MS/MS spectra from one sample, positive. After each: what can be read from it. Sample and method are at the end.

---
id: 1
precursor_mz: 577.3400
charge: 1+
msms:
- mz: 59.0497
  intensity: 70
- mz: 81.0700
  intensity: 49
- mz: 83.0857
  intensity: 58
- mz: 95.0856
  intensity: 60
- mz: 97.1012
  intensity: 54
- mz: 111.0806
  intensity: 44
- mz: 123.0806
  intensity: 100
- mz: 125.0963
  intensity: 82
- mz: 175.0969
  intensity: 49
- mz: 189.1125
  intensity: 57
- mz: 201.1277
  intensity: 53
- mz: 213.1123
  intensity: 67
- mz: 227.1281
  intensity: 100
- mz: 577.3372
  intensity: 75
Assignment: Ion formula probably C32H49O9+. This scan alone may not settle the call. (p = 0.53). Observed at 3.3 min.
Peaks:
- 59.0497 C3H7O+
- 81.0700 C6H9+
- 83.0857 C6H11+
- 95.0856 C7H11+
- 97.1012 C7H13+
- 111.0806 C7H11O+
- 175.0969 C8H15O4+
- 189.1125 C9H17O4+
- 201.1277 C14H17O+
- 213.1123 C11H17O4+
- 227.1281 C12H19O4+
- 577.3372 C32H49O9+ (precursor)

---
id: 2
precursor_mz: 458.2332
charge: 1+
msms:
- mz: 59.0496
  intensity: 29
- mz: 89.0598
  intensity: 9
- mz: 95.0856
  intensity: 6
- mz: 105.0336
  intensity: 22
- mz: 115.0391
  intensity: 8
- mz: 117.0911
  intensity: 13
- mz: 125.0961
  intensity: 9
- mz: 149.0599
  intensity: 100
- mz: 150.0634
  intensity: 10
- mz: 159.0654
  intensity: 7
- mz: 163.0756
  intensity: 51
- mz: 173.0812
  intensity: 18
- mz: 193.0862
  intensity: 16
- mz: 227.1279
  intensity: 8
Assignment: Candidate ion formulas, none certain: C29H32NO4+ (93% of fragment height); C21H36N3O6S+ (100% of fragment height). The first would be C29H31NO4 as [M+H]+. Assuming C29H32NO4+: fragment formulas: 227.1279 C12H19O4+, 193.0862 C11H13O3+, 173.0812 C8H13O4+, 163.0756 C10H11O2+, 159.0654 C7H11O4+, 149.0599 C9H9O2+, 117.0911 C6H13O2+, 115.0391 C5H7O3+, 105.0336 C7H5O+, 95.0856 C7H11+, 59.0496 C3H7O+. Observed at 3.4 min.

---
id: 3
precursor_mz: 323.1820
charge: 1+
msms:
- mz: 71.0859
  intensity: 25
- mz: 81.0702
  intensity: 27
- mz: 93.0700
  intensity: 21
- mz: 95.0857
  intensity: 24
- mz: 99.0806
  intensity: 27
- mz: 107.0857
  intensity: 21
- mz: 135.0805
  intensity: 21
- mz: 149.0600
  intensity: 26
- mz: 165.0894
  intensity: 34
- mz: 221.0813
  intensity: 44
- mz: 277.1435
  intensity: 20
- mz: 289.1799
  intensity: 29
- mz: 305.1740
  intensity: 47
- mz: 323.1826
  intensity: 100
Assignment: Ion formula probably C16H28NaO5+. This ion alone may not settle the call. (p = 0.82). Observed at 3.4 min.
Peaks:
- 71.0859 C5H11+
- 81.0702 C6H9+
- 93.0700 C7H9+
- 95.0857 C7H11+
- 99.0806 C6H11O+
- 107.0857 C8H11+
- 135.0805 C9H11O+
- 149.0600 C9H9O2+
- 165.0894 C8H14NaO2+
- 305.1740 C16H26NaO4+
- 323.1826 C16H28NaO5+ (precursor)

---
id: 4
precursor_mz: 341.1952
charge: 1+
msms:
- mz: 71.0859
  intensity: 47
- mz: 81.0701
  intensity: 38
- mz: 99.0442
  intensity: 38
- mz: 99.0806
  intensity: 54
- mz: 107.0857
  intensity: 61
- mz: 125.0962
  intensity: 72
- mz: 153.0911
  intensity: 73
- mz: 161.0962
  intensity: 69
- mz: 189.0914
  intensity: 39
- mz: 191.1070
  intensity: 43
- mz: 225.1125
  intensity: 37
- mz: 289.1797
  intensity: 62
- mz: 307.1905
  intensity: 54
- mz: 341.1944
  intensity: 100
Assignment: Ion formula probably C18H29O6+. This scan alone may not settle the call. (p = 0.77). Observed at 3.4 min.
Peaks:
- 71.0859 C5H11+
- 81.0701 C6H9+
- 99.0442 C5H7O2+
- 99.0806 C6H11O+
- 107.0857 C8H11+
- 153.0911 C9H13O2+
- 161.0962 C11H13O+
- 191.1070 C12H15O2+
- 225.1125 C12H17O4+
- 341.1944 C18H29O6+ (precursor)

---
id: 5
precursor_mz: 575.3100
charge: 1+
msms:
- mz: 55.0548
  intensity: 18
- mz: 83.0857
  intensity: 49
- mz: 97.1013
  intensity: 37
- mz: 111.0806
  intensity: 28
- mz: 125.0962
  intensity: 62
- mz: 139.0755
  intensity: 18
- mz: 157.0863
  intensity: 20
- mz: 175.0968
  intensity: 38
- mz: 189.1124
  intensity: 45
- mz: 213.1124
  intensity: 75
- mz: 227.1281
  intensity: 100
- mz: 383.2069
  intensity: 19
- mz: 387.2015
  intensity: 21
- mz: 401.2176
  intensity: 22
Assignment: Ion formula probably C28H47O12+. Observed at 3.4 min.
Peaks:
- 55.0548 C4H7+
- 83.0857 C6H11+
- 97.1013 C7H13+
- 111.0806 C7H11O+
- 139.0755 C8H11O2+
- 157.0863 C8H13O3+
- 175.0968 C8H15O4+
- 189.1124 C9H17O4+
- 213.1124 C11H17O4+
- 227.1281 C12H19O4+
- 383.2069 C20H31O7+
- 387.2015 C19H31O8+
- 401.2176 C20H33O8+

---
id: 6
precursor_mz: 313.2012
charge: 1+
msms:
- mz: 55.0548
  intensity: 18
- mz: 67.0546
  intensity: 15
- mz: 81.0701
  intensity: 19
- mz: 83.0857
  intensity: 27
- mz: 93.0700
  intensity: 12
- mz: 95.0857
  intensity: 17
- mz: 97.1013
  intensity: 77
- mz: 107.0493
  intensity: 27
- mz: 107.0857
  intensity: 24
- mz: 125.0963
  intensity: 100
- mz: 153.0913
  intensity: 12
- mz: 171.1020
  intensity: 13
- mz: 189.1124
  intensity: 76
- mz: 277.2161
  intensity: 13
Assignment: Ion formula probably C17H29O5+. (p = 0.88). Observed at 3.3 min.
Peaks:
- 55.0548 C4H7+
- 67.0546 C5H7+
- 81.0701 C6H9+
- 83.0857 C6H11+
- 93.0700 C7H9+
- 95.0857 C7H11+
- 97.1013 C7H13+
- 107.0493 C7H7O+
- 107.0857 C8H11+
- 153.0913 C9H13O2+
- 171.1020 C9H15O3+
- 189.1124 C9H17O4+

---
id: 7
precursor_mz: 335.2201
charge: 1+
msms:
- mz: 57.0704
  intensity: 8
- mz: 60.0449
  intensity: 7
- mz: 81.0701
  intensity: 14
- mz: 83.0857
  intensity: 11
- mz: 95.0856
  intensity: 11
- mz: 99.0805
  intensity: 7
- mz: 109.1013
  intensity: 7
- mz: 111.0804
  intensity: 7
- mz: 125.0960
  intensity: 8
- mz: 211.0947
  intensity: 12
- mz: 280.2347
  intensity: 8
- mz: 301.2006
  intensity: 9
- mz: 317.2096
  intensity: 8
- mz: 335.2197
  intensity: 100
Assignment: Precursor loses H2O to 317.2096. Low-mass fragments fit 109.1013 C8H13+, 95.0856 C7H11+, 83.0857 C6H11+, 81.0701 C6H9+, 60.0449 C2H6NO+, 57.0704 C4H9+. Observed at 3.4 min.

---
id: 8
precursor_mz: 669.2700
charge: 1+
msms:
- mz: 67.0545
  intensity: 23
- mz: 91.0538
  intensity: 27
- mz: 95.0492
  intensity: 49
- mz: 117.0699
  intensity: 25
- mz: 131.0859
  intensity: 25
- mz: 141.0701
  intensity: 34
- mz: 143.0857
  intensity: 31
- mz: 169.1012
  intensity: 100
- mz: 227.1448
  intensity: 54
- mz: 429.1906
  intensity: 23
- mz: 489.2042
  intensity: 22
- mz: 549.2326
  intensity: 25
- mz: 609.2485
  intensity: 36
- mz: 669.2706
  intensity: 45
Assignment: Likely formula C30H46O15 ([M+Na]+, ion C30H46NaO15+). This ion alone may not settle the call. (p = 0.80). Observed at 3.3 min.
Peaks:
- 67.0545 C5H7+
- 91.0538 C7H7+
- 95.0492 C6H7O+
- 117.0699 C9H9+
- 131.0859 C10H11+
- 141.0701 C11H9+
- 143.0857 C11H11+
- 169.1012 C13H13+
- 429.1906 C22H30NaO7+
- 669.2706 C30H46NaO15+ (precursor)

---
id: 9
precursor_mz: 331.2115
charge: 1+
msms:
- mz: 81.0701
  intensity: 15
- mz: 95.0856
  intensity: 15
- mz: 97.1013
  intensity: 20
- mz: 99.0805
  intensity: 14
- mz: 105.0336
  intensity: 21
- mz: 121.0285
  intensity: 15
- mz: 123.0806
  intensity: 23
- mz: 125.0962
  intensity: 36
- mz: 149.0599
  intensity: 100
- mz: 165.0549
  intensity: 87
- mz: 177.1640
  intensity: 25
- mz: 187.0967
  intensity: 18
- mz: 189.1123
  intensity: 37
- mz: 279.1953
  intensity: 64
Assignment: Likely formula C17H30O6 ([M+H]+, ion C17H31O6+). (p = 0.74). Observed at 3.3 min.
Peaks:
- 81.0701 C6H9+
- 95.0856 C7H11+
- 97.1013 C7H13+
- 99.0805 C6H11O+
- 105.0336 C7H5O+
- 121.0285 C7H5O2+
- 149.0599 C9H9O2+
- 165.0549 C9H9O3+
- 177.1640 C13H21+
- 187.0967 C9H15O4+
- 189.1123 C9H17O4+

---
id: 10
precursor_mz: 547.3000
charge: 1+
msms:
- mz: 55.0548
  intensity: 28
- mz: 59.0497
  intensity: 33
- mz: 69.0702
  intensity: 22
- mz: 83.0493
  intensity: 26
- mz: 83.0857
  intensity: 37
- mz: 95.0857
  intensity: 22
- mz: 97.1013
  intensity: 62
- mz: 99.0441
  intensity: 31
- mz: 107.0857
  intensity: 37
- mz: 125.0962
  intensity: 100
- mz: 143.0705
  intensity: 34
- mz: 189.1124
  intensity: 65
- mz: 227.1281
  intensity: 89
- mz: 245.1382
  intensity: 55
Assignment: Low-mass fragments fit 107.0857 C8H11+, 97.1013 C7H13+, 95.0857 C7H11+, 83.0857 C6H11+, 83.0493 C5H7O+, 69.0702 C5H9+, 59.0497 C3H7O+, 55.0548 C4H7+. Candidate ion formulas, none certain: C29H43N2O8+ (100% of fragment height). Observed at 3.3 min.

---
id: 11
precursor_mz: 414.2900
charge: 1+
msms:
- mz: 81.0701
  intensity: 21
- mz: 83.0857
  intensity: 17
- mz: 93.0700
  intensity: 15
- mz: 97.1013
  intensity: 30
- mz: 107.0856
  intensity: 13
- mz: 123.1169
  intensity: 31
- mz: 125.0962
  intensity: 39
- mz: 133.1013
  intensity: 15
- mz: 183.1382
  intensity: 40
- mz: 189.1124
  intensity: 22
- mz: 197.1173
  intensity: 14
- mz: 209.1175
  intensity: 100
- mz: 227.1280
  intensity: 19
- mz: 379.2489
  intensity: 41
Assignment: Low-mass fragments fit 133.1013 C10H13+, 123.1169 C9H15+, 107.0856 C8H11+, 97.1013 C7H13+, 93.0700 C7H9+, 83.0857 C6H11+, 81.0701 C6H9+. Observed at 3.3 min.

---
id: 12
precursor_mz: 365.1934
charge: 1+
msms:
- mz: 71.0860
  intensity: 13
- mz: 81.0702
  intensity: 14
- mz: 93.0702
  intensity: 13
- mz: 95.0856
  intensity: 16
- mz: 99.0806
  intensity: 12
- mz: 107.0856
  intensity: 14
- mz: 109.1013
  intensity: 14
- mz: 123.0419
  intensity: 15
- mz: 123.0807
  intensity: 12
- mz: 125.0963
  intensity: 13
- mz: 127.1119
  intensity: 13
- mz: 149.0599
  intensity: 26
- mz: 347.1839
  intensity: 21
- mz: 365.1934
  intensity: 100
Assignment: Ion formula probably C18H30NaO6+. (p = 0.66). Observed at 3.4 min.
Peaks:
- 71.0860 C5H11+
- 81.0702 C6H9+
- 93.0702 C7H9+
- 95.0856 C7H11+
- 99.0806 C6H11O+
- 107.0856 C8H11+
- 109.1013 C8H13+
- 123.0419 C5H8NaO2+
- 127.1119 C8H15O+
- 149.0599 C9H9O2+
- 347.1839 C18H28NaO5+
- 365.1934 C18H30NaO6+ (precursor)

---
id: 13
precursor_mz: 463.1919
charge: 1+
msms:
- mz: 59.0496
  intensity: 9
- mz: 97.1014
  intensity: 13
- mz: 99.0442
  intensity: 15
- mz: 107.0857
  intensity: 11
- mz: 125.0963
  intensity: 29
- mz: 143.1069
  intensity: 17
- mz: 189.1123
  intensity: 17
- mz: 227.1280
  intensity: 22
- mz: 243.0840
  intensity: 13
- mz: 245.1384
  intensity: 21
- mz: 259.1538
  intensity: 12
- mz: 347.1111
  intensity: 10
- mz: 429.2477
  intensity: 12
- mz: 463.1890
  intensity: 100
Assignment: Candidate ion formulas, none certain: C19H31N2O11+ (95% of fragment height). The first would be C19H30N2O11 as [M+H]+. Assuming C19H31N2O11+: peaks explained: 347.1111 C18H19O7+, 259.1538 C13H23O5+, 245.1384 C12H21O5+, 243.0840 C6H15N2O8+, 227.1280 C12H19O4+, 189.1123 C9H17O4+, 143.1069 C8H15O2+, 107.0857 C8H11+, 99.0442 C5H7O2+, 97.1014 C7H13+, 59.0496 C3H7O+. Observed at 3.4 min.

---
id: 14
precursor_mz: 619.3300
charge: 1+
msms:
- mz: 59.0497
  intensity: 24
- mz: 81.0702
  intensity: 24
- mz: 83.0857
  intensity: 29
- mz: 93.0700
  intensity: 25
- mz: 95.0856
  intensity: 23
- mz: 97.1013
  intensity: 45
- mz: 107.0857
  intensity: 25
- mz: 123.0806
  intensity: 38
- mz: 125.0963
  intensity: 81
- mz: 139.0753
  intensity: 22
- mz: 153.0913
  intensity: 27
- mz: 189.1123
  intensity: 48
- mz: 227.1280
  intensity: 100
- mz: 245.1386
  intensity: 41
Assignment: Ion formula probably C30H51O13+. This ion alone may not settle the call. (p = 0.68). Observed at 3.3 min.
Peaks:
- 59.0497 C3H7O+
- 81.0702 C6H9+
- 83.0857 C6H11+
- 93.0700 C7H9+
- 95.0856 C7H11+
- 97.1013 C7H13+
- 107.0857 C8H11+
- 139.0753 C8H11O2+
- 153.0913 C9H13O2+
- 189.1123 C9H17O4+
- 227.1280 C12H19O4+
- 245.1386 C12H21O5+

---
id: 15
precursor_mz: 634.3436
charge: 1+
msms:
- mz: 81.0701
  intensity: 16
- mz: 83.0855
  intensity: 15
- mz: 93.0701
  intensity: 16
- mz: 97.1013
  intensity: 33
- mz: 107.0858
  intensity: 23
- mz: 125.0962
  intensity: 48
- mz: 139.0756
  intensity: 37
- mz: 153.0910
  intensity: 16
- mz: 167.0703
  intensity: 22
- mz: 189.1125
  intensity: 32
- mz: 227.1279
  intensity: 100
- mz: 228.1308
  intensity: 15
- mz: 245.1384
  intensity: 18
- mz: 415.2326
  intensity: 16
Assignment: Ion formula probably C30H52NO13+. This ion alone may not settle the call. (p = 0.62). Observed at 3.3 min.
Peaks:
- 81.0701 C6H9+
- 83.0855 C6H11+
- 93.0701 C7H9+
- 97.1013 C7H13+
- 107.0858 C8H11+
- 139.0756 C8H11O2+
- 153.0910 C9H13O2+
- 167.0703 C9H11O3+
- 189.1125 C9H17O4+
- 227.1279 C12H19O4+
- 245.1384 C12H21O5+
- 415.2326 C21H35O8+

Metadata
Sample origin: Homo sapiens
Instrument: Q Exactive
Study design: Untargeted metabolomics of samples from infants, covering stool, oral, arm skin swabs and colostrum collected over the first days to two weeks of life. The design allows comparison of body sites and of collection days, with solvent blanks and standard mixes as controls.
Run details: method: C18 reverse phase, positive ESI, Q Exactive; time: day 2; extract: ethanol-water (9:1); material: arm skin swab
Keywords: SEED, untargeted metabolomics, fecal
